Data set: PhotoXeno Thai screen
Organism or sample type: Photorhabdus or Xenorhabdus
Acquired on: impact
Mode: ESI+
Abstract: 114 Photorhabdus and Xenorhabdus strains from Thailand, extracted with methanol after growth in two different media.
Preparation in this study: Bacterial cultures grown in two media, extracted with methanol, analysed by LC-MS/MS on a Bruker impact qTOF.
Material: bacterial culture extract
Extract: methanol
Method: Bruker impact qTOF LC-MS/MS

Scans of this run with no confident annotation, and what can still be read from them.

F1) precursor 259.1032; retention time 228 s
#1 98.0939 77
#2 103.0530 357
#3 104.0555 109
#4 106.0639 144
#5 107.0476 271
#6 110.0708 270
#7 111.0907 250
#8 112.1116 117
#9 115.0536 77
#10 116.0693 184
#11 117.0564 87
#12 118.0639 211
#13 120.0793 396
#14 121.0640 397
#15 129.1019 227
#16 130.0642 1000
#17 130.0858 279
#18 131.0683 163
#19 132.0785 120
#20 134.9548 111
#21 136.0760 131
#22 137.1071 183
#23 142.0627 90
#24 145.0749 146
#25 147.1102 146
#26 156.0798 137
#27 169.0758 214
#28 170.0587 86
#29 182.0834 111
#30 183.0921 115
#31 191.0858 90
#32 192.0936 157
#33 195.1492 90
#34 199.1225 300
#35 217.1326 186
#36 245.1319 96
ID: Best ion formula, uncertain: C14H15N2O3+. A better scan would help confirm this.

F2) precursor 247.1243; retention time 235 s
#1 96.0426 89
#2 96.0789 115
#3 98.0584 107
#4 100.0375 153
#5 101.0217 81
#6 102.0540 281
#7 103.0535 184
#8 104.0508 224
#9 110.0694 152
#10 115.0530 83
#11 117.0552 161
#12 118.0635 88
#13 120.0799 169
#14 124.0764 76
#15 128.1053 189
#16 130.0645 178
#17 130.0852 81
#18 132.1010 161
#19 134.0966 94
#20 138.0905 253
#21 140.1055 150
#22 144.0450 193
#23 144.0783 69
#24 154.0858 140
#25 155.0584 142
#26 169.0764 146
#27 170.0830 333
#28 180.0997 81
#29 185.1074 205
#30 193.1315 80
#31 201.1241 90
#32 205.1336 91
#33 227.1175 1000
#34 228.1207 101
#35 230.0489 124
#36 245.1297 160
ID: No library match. No formula scored well. Mass differences fit HF to 227.1175, C6H6 to 169.0764.

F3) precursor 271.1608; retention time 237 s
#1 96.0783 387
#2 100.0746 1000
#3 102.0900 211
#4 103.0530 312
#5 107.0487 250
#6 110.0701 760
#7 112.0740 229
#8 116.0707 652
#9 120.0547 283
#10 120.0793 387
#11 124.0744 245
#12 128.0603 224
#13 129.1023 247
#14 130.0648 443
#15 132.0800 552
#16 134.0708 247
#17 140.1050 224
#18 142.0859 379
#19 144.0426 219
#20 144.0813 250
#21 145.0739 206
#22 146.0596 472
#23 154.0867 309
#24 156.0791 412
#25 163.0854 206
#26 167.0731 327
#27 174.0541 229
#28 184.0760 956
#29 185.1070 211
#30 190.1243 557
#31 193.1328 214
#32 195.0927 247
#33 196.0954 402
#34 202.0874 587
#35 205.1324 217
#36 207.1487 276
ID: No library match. No formula scored well. Fragments with one fitting formula: 116.0707 C5H10NO2+.

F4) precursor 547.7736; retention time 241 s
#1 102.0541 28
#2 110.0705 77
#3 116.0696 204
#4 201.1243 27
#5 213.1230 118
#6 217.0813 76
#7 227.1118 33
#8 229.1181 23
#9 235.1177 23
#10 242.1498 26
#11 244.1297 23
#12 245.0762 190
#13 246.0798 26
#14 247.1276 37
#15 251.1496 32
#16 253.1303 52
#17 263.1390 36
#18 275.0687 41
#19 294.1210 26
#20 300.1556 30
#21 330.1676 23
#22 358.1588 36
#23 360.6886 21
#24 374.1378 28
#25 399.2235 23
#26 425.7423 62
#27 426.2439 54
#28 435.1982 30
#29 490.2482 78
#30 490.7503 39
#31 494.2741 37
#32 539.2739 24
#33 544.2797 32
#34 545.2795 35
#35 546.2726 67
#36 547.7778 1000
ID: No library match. No formula scored well. Fragments with one fitting formula: 116.0696 C5H10NO2+, 102.0541 C4H8NO2+.

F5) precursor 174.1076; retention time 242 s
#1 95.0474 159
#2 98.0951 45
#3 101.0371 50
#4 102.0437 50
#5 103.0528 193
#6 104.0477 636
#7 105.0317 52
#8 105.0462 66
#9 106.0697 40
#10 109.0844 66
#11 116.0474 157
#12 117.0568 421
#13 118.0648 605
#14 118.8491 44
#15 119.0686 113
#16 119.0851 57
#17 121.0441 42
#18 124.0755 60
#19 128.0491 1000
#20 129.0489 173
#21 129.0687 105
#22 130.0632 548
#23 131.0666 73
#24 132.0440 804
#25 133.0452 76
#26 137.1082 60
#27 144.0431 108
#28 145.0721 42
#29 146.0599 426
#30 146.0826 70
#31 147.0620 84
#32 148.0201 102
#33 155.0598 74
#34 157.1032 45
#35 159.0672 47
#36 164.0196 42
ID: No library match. No formula scored well. Mass differences fit C2H7N to 129.0489.

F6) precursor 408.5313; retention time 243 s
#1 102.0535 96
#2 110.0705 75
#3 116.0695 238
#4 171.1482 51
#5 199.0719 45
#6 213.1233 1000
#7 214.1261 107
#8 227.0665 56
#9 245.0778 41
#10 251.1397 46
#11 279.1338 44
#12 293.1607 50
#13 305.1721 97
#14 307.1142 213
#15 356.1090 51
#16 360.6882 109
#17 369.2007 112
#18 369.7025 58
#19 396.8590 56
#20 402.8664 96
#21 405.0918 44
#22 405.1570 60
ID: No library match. No formula scored well. Fragments with one fitting formula: 116.0695 C5H10NO2+, 102.0535 C4H8NO2+.

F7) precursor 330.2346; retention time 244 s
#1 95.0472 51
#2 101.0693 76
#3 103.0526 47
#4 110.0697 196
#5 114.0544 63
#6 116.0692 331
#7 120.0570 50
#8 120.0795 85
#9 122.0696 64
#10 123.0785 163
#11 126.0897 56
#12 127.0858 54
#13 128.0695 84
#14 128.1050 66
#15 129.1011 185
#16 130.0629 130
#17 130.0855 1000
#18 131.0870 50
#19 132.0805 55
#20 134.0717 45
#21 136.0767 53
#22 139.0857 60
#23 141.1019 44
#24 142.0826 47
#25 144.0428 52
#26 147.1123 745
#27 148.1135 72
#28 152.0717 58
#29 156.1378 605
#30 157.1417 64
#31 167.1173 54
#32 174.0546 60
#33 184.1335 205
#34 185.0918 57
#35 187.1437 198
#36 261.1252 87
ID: Best ion formula, uncertain: C16H32N3O4+.

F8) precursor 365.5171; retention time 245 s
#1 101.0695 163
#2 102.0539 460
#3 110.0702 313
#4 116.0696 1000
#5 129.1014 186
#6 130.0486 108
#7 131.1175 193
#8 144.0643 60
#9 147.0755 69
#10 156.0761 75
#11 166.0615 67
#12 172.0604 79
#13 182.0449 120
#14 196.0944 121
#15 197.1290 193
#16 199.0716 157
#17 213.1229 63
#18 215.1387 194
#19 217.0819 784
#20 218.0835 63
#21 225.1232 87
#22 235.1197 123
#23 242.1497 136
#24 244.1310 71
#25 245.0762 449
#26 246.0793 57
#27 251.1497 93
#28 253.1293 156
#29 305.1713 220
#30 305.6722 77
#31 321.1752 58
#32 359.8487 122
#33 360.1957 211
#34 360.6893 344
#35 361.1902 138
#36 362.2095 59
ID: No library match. No formula scored well. Fragments with one fitting formula: 116.0696 C5H10NO2+, 102.0539 C4H8NO2+, 101.0695 C4H9N2O+.

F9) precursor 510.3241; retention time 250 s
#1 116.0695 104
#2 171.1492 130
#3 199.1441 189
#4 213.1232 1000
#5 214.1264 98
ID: Likely CC(C)C(N)C(=O)NC(C(=O)NC(C(=O)N1CCCC1C(=O)N1CCCC1C(=O)O)C(C)C)C(C)C or a close isomer (C25H43N5O6, [M+H]+). Likely class: Polypeptides.
Chance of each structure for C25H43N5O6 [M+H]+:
  CC(C)C(N)C(=O)NC(C(=O)NC(C(=O)N1CCCC1C(=O)N1CCCC1C(=O)O)C(C)C)C(C)C 0.78
  not listed 0.22

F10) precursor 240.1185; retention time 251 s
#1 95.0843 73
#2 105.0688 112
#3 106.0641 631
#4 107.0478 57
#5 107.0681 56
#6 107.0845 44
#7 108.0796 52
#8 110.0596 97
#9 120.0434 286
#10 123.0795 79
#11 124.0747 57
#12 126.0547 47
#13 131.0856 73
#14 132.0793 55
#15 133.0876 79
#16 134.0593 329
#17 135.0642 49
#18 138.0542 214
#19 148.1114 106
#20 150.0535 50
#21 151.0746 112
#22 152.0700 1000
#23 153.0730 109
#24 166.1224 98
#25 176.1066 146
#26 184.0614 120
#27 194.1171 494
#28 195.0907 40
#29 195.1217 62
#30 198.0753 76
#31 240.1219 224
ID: Best ion formula, uncertain: C12H18NO4+. A better scan would help confirm this.
Chance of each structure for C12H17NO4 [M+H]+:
  CC1=C(C(=O)O)C(C(C)C)C(C(=O)O)=C(C)N1 0.10
  CCCC1C(C(=O)O)=C(C)NC(C)=C1C(=O)O 0.06
  not listed 0.84

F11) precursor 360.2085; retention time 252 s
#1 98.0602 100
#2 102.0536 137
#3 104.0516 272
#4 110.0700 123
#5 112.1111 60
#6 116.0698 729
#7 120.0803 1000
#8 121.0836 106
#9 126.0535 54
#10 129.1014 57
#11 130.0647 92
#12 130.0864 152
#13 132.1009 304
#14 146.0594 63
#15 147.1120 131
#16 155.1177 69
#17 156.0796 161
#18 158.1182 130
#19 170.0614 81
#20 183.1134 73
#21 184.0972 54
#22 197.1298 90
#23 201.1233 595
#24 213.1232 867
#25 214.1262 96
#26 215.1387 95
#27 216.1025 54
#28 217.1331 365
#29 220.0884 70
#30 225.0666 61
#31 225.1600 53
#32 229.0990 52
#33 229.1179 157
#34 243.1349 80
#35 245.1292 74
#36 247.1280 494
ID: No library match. No formula scored well. Fragments with one fitting formula: 158.1182 C8H16NO2+, 116.0698 C5H10NO2+, 112.1111 C7H14N+, 102.0536 C4H8NO2+.

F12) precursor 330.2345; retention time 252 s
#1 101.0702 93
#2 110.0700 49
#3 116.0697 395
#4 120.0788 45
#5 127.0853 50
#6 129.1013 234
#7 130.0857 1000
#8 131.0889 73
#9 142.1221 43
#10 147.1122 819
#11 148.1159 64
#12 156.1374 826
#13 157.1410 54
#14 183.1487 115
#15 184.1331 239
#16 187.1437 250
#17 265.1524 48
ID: Best ion formula, uncertain: C16H32N3O4+.

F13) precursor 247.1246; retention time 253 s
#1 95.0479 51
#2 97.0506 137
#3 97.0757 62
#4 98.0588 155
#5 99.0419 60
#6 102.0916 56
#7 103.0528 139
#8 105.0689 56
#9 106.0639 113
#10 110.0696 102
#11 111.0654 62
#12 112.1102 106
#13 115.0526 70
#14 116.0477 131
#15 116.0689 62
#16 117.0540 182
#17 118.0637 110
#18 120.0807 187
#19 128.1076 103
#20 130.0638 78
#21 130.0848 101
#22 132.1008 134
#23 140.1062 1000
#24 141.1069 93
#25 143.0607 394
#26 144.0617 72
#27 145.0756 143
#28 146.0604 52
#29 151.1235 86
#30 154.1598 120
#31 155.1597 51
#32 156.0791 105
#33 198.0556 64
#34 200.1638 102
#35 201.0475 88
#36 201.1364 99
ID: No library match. Formula candidates: C10H19N2O5+, score 0.08. Fragments with one fitting formula: 151.1235 C9H15N2+, 116.0689 C5H10NO2+, 112.1102 C7H14N+.

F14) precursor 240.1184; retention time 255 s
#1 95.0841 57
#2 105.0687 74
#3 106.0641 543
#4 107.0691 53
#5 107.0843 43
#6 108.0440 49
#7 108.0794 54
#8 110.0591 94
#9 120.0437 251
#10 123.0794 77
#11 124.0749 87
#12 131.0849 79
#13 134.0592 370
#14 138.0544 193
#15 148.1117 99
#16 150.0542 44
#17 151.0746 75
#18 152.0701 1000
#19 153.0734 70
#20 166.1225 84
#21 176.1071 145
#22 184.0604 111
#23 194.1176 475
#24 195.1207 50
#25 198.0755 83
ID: Likely formula C12H17NO4 ([M+H]+, ion C12H18NO4+). A better scan would help confirm this.
Chance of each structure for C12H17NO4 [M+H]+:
  CC1=C(C(=O)O)C(C(C)C)C(C(=O)O)=C(C)N1 0.13
  CCCC1C(C(=O)O)=C(C)NC(C)=C1C(=O)O 0.08
  not listed 0.79

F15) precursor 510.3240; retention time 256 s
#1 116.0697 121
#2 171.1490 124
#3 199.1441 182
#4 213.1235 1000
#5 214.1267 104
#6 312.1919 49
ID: Likely CC(C)C(N)C(=O)NC(C(=O)NC(C(=O)N1CCCC1C(=O)N1CCCC1C(=O)O)C(C)C)C(C)C or a close isomer (C25H43N5O6, [M+H]+). Likely class: Polypeptides.
Chance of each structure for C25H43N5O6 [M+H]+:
  CC(C)C(N)C(=O)NC(C(=O)NC(C(=O)N1CCCC1C(=O)N1CCCC1C(=O)O)C(C)C)C(C)C 0.78
  not listed 0.22

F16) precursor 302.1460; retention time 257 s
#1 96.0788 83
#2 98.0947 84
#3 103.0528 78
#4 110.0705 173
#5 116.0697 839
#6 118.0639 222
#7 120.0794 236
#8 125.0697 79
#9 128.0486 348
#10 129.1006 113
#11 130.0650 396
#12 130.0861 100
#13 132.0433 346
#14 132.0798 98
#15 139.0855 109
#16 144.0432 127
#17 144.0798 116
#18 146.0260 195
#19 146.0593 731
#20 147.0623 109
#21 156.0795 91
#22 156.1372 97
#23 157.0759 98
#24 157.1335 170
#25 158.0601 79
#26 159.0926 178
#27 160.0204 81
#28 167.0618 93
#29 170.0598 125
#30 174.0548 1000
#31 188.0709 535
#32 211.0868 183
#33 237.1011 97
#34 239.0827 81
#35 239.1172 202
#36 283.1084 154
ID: Tentatively trp-pro, NC(Cc1c[nH]c2ccccc12)C(=O)N1CCCC1C(=O)O or a related isomer (C16H19N3O3, [M+H]+). A better scan would help confirm this.
Chance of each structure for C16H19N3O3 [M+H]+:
  trp-pro, NC(Cc1c[nH]c2ccccc12)C(=O)N1CCCC1C(=O)O 0.65
  not listed 0.35
